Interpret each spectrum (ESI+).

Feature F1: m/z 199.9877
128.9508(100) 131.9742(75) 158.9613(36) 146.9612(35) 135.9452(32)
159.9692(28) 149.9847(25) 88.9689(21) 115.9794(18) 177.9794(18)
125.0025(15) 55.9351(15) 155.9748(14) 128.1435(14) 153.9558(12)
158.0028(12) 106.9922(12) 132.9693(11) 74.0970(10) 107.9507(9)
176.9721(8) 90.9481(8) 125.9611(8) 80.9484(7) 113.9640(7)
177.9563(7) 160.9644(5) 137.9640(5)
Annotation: Likely inorganic or metal-containing ion. RT 2.3 min.

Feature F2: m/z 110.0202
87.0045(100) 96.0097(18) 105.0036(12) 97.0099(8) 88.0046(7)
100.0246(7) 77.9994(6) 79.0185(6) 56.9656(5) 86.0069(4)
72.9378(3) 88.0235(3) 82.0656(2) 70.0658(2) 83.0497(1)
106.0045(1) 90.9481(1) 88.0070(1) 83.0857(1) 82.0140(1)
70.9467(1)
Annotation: Likely magnesium adduct ion: MgC2H4N3O+. RT 2.3 min.

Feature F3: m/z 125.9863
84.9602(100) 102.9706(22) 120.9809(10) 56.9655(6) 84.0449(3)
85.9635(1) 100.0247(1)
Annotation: Likely calcium adduct ion: CaC3H4NO2+. RT 2.3 min.

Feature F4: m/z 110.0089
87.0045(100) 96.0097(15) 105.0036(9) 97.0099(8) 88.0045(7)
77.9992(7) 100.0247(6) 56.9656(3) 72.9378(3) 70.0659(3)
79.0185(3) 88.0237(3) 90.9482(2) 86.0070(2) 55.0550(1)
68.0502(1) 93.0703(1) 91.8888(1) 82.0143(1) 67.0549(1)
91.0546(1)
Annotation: Likely magnesium adduct ion: MgC3H4NO2+. RT 2.4 min.

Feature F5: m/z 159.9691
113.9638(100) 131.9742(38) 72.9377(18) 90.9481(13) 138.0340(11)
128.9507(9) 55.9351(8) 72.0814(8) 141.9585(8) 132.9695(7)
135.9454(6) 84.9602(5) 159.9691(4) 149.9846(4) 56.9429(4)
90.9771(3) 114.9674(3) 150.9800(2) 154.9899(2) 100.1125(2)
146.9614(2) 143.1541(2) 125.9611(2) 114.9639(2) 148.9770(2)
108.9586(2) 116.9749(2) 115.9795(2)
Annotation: Likely inorganic or metal-containing ion. RT 2.4 min.

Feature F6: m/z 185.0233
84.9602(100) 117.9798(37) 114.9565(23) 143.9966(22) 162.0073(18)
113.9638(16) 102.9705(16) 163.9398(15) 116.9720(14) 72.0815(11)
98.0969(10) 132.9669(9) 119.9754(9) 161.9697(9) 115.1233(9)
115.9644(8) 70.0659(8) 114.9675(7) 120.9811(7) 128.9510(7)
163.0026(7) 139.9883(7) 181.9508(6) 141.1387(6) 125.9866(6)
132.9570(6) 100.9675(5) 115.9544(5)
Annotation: Likely inorganic or metal-containing ion. RT 2.4 min.

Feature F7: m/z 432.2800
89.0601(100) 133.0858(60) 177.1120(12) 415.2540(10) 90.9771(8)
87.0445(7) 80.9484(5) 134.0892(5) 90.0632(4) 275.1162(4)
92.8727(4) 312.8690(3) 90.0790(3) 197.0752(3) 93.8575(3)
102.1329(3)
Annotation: [M+NH4]+ of C18H38O10, probably Nonaethylene glycol, OCCOCCOCCOCCOCCOCCOCCOCCOCCO. RT 2.4 min.
Fragment ions: m/z 87.0445 C4H7O2+; m/z 89.0601 C4H9O2+ from *CCOCCO; m/z 133.0858 C6H13O3+ from *CCOCCOCCO; m/z 177.1120 C8H17O4+ from *CCOCCOCCOCCO; m/z 415.2540 C18H39O10+
Structure candidates for C18H38O10 [M+NH4]+, most likely first: Nonaethylene glycol, OCCOCCOCCOCCOCCOCCOCCOCCOCCO 86%; something else 14%

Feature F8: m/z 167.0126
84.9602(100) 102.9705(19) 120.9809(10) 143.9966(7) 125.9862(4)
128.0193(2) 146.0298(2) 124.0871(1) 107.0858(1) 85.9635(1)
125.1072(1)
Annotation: Likely inorganic or metal-containing ion. RT 2.5 min.

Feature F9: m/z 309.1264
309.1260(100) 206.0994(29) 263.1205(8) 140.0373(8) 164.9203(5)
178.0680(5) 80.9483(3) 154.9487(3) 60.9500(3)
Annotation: Best ion formula, uncertain: C15H21N2O3S+. RT 2.5 min.
Fragment ions: m/z 140.0373 C3H10NO3S+; m/z 178.0680 C10H12NS+; m/z 206.0994 C12H16NS+; m/z 263.1205 C14H19N2OS+; m/z 309.1260 C15H21N2O3S+ precursor

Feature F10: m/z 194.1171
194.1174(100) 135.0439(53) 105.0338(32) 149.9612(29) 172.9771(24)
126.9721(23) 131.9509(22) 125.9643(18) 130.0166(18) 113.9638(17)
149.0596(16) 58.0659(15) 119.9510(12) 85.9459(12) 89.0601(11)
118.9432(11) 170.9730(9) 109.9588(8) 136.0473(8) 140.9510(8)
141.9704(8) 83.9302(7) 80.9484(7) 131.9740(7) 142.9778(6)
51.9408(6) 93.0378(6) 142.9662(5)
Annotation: Best ion formula, uncertain: C11H16NO2+. A better scan would help confirm this. RT 2.5 min.

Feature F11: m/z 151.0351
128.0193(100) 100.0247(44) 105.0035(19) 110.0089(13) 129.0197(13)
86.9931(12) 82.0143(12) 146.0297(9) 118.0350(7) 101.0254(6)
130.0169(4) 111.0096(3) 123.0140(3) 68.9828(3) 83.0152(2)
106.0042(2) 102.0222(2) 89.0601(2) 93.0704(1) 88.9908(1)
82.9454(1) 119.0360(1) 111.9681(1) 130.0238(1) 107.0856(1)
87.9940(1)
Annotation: Likely magnesium adduct ion: MgC5H7N2O2+. RT 2.5 min.

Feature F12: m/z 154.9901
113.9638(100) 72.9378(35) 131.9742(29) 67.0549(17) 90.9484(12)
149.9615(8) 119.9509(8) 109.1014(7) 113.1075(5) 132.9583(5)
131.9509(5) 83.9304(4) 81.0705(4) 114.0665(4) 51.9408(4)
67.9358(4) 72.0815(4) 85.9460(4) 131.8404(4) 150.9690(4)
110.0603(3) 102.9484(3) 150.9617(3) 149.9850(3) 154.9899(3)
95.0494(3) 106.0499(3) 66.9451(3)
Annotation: Likely iron adduct ion: FeC4H7N2O+. RT 2.5 min.

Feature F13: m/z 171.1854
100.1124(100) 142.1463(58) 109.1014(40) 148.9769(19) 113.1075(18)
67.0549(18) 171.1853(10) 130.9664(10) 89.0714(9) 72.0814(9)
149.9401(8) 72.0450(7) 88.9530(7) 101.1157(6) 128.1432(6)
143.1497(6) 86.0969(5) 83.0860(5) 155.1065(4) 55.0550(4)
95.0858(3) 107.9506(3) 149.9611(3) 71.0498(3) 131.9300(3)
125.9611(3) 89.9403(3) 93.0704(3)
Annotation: Likely formula C10H22N2 ([M+H]+, ion C10H23N2+). RT 2.6 min.
Fragment ions: m/z 67.0549 C5H7+; m/z 72.0814 C4H10N+; m/z 83.0860 C6H11+; m/z 86.0969 C5H12N+; m/z 100.1124 C6H14N+; m/z 113.1075 C6H13N2+; m/z 128.1432 C8H18N+; m/z 171.1853 C10H23N2+ precursor

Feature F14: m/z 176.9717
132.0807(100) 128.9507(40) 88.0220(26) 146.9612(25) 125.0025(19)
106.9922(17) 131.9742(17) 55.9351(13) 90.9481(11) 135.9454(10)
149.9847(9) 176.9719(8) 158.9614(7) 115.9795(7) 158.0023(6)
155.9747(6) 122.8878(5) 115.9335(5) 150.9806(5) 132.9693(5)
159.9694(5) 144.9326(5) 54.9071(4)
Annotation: Likely iron adduct ion: FeC3H7NO4+. RT 2.6 min.

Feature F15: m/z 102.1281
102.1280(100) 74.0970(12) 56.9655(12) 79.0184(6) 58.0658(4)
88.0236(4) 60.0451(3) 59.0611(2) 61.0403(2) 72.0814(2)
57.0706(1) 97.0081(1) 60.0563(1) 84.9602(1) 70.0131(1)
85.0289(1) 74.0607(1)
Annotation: [M+H]+ of C6H15N; best candidate, uncertain: Triethylamine, CCN(CC)CC. RT 2.6 min.

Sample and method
Source: Homo sapiens
Instrument: Q Exactive
Material: blood plasma
Study: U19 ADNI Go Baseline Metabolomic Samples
